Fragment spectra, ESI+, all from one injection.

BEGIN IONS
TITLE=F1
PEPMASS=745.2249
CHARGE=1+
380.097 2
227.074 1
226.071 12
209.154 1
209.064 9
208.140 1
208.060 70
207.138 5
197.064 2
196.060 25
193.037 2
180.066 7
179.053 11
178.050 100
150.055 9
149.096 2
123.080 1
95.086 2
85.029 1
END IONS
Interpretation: Tentative formulas, best first: C26H41N4O21+ 0.12. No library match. It comes off at 2.0 min.

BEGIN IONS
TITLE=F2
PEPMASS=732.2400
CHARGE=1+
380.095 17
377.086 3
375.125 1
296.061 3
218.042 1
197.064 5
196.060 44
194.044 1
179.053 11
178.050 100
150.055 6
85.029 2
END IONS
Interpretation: Tentative formulas, best first: C37H38N3O13+ 0.15. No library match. It comes off at 2.0 min.

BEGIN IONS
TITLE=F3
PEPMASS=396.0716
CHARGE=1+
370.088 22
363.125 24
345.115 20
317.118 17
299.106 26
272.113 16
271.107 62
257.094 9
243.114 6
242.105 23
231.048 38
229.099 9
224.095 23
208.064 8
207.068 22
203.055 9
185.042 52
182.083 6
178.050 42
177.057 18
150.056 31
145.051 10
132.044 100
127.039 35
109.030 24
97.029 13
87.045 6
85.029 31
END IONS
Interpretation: Fragments with one fitting formula: 127.039 C6H7O3+, 85.029 C4H5O2+. No confident formula. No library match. It comes off at 2.0 min.

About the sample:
Source: Zea mays
Acquired on: Q-Exactive
Study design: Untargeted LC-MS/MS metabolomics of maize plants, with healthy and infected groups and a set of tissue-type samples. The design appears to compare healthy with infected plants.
Method: Q-Exactive LC-MS/MS
Health: infected
Title: 3D-Maize I
